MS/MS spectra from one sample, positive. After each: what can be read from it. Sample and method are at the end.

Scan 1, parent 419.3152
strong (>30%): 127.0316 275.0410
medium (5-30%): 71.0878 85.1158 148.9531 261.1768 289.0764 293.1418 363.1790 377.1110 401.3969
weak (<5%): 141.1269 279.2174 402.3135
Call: Best ion formula, uncertain: C26H43O4+. A better scan would help confirm this. Much of the strong signal is not assigned to this ion. Observed at 4834 s.

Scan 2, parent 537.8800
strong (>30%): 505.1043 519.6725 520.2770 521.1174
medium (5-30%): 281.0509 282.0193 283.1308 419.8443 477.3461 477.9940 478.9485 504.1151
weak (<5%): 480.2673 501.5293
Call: Reads as inorganic or metal-containing ion. A better scan would help confirm this. Observed at 4851 s.

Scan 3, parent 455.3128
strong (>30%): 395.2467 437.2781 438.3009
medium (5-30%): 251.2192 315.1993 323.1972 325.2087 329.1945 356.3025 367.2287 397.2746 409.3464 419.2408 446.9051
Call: Best ion formula, uncertain: C27H44NaO4+. A better scan would help confirm this. Observed at 4872 s.

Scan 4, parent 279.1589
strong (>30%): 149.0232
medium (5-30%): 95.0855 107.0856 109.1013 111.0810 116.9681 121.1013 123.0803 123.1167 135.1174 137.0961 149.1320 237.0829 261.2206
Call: Peaks explained: 149.0232 C8H5O3+, 137.0961 C9H13O+. [M+H]+ of C16H22O4; a weak lead is Dibutyl phthalate, CCCCOC(=O)c1ccccc1C(=O)OCCCC or something close to it. Observed at 4873 s.

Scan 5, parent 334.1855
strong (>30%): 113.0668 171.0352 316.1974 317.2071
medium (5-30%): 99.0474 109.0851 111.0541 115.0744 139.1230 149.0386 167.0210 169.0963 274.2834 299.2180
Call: Small ions: 139.1230 C8H15N2+. Observed at 4878 s.

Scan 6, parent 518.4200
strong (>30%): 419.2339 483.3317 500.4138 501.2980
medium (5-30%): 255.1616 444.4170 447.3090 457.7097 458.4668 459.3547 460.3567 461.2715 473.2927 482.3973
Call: Best ion formula, uncertain: C32H56NO4+. Observed at 4880 s.

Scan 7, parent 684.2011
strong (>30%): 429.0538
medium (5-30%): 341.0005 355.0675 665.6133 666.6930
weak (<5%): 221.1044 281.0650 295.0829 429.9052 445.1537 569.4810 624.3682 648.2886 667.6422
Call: Reads as siloxane background ion. A better scan would help confirm this. Observed at 4885 s.

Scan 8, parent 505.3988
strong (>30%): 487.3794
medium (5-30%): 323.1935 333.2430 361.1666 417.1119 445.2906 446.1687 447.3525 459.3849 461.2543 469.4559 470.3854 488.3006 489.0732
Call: Best ion formula, uncertain: C30H53N2O4+. A better scan would help confirm this. Much of the strong signal is not assigned to this ion. Observed at 4889 s.

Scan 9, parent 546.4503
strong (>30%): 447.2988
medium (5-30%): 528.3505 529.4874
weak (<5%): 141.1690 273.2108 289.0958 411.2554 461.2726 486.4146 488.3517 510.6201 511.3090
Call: Best ion formula, uncertain: C34H60NO4+. A better scan would help confirm this. Much of the strong signal is not assigned to this ion. Observed at 4889 s.

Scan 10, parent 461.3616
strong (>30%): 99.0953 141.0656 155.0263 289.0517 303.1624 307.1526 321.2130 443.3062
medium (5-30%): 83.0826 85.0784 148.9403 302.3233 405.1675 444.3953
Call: Ion formula C29H49O4+; adduct and structure open. A better scan would help confirm this. Much of the strong signal is not assigned to this ion. Observed at 4890 s.

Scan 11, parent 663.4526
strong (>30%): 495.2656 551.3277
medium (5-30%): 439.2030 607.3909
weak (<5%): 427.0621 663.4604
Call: Neutral losses: C4H8 to 607.3909. Fragment formulas: 551.3277 C34H48O4P+, 495.2656 C30H40O4P+. [M+H]+ of C42H63O4P, probably Tris(2,4-di-tert-butylphenyl)phosphate, CC(C)(C)c1ccc(OP(=O)(Oc2ccc(C(C)(C)C)cc2C(C)(C)C)Oc2ccc(C(C)(C)C)cc2C(C)(C)C)c(C(C)(C)C)c1. Observed at 4895 s.
Ranked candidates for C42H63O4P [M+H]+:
0.80 Tris(2,4-di-tert-butylphenyl)phosphate, CC(C)(C)c1ccc(OP(=O)(Oc2ccc(C(C)(C)C)cc2C(C)(C)C)Oc2ccc(C(C)(C)C)cc2C(C)(C)C)c(C(C)(C)C)c1
0.04 tris(3,5-ditert-butylphenyl) phosphate, CC(C)(C)c1cc(OP(=O)(Oc2cc(C(C)(C)C)cc(C(C)(C)C)c2)Oc2cc(C(C)(C)C)cc(C(C)(C)C)c2)cc(C(C)(C)C)c1
0.16 not listed

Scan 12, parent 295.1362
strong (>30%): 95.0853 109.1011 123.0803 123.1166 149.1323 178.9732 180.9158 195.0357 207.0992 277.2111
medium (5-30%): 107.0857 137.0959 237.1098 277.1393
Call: Small ions: 149.1323 C11H17+, 123.1166 C9H15+, 123.0803 C8H11O+, 109.1011 C8H13+, 95.0853 C7H11+. Observed at 4896 s.

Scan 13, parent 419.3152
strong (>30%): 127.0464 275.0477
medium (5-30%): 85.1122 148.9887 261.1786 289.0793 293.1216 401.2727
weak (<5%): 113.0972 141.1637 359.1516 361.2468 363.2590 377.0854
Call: Best ion formula, uncertain: C26H43O4+. A better scan would help confirm this. Much of the strong signal is not assigned to this ion. Observed at 4901 s.

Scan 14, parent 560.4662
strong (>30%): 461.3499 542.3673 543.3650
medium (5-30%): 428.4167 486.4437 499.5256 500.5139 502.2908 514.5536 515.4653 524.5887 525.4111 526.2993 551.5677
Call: Best ion formula, uncertain: C35H62NO4+. A better scan would help confirm this. Observed at 4905 s.

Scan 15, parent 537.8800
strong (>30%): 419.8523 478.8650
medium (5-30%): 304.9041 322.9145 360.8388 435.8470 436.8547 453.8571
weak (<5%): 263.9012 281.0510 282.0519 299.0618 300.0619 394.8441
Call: Reads as inorganic or metal-containing ion. Observed at 4911 s.

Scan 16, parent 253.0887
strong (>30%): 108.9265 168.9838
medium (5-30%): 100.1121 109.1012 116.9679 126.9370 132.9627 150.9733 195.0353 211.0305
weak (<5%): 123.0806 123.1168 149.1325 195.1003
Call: Small ions: 109.1012 C8H13+. Observed at 4912 s.

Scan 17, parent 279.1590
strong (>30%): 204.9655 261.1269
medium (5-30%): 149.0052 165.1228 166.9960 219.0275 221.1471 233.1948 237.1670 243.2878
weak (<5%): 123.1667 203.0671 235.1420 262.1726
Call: Ion formula C16H23O4+; adduct and structure open. A better scan would help confirm this. Much of the strong signal is not assigned to this ion. Observed at 4937 s.

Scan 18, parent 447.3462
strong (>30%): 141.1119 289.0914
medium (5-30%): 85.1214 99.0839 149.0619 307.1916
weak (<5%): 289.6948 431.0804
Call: C28H47O4+; most likely C28H46O4 as [M+H]+. No structure assigned. Much of the strong signal is not assigned to this ion. Observed at 4944 s.

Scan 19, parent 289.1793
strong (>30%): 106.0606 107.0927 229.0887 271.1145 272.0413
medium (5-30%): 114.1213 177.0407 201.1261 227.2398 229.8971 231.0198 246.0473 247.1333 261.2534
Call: Neutral losses: C3H6 to 247.1333. Best ion formula, uncertain: C18H25O3+. Much of the strong signal is not assigned to this ion. Observed at 4946 s.

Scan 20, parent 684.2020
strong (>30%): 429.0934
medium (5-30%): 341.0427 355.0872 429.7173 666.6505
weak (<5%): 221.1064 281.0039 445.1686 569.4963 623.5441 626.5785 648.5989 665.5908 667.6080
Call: Reads as siloxane background ion. A better scan would help confirm this. Observed at 4948 s.

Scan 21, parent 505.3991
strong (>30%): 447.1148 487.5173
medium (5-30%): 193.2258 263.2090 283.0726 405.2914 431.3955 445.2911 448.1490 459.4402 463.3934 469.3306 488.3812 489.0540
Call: Best ion formula, uncertain: C30H53N2O4+. A better scan would help confirm this. Much of the strong signal is not assigned to this ion. Observed at 4950 s.

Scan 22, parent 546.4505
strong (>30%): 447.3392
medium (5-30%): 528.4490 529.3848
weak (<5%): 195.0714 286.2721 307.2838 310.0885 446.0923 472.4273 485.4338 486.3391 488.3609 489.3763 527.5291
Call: Best ion formula, uncertain: C34H60NO4+. A better scan would help confirm this. Much of the strong signal is not assigned to this ion. Observed at 4951 s.

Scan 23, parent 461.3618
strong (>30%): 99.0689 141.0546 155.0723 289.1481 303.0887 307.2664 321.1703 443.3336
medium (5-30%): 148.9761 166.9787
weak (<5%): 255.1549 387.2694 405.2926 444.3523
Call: Ion formula C29H49O4+; adduct and structure open. A better scan would help confirm this. Much of the strong signal is not assigned to this ion. Observed at 4952 s.

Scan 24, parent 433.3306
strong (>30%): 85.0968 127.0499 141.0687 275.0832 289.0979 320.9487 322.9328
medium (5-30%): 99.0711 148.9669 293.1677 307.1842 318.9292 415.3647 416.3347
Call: Best ion formula, uncertain: C27H45O4+. A better scan would help confirm this. Much of the strong signal is not assigned to this ion. Observed at 4953 s.

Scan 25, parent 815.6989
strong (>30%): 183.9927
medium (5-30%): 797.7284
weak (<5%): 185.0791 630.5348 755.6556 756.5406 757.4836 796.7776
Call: A weak lead: SM 42:1;O2, C47H95N2O6P, [M+H]+. Observed at 4956 s.

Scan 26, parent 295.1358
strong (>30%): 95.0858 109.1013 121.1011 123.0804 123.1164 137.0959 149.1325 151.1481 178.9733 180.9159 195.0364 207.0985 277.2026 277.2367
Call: Small ions: 149.1325 C11H17+, 123.1164 C9H15+, 123.0804 C8H11O+, 109.1013 C8H13+, 95.0858 C7H11+. Observed at 4956 s.

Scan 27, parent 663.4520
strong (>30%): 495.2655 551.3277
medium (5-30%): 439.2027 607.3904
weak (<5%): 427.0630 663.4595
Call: Neutral losses: C4H8 to 607.3904. Main product ions: 551.3277 C34H48O4P+, 495.2655 C30H40O4P+. [M+H]+ of C42H63O4P, probably Tris(2,4-di-tert-butylphenyl)phosphate, CC(C)(C)c1ccc(OP(=O)(Oc2ccc(C(C)(C)C)cc2C(C)(C)C)Oc2ccc(C(C)(C)C)cc2C(C)(C)C)c(C(C)(C)C)c1. Class: Organic phosphoric acids and derivatives. Observed at 4957 s.
Ranked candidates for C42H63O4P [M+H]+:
0.80 Tris(2,4-di-tert-butylphenyl)phosphate, CC(C)(C)c1ccc(OP(=O)(Oc2ccc(C(C)(C)C)cc2C(C)(C)C)Oc2ccc(C(C)(C)C)cc2C(C)(C)C)c(C(C)(C)C)c1
0.04 tris(3,5-ditert-butylphenyl) phosphate, CC(C)(C)c1cc(OP(=O)(Oc2cc(C(C)(C)C)cc(C(C)(C)C)c2)Oc2cc(C(C)(C)C)cc(C(C)(C)C)c2)cc(C(C)(C)C)c1
0.16 not listed

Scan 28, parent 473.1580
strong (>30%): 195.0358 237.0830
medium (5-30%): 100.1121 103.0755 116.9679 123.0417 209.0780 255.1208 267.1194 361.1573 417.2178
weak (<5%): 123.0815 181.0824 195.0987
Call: Small ions: 103.0755 C5H11O2+, 100.1121 C6H14N+. Observed at 4960 s.

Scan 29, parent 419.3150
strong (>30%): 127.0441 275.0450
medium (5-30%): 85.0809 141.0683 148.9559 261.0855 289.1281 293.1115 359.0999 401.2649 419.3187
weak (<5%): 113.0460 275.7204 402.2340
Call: Ion formula C26H43O4+; adduct and structure open. A better scan would help confirm this. Much of the strong signal is not assigned to this ion. Observed at 4963 s.

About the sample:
Sample origin: Mus musculus
Instrument: LTQ Orbitrap Velos
Method: lipidomics LC-MS/MS positive mode, LTQ Orbitrap Velos
Material: lung
Time: 2 days
Title: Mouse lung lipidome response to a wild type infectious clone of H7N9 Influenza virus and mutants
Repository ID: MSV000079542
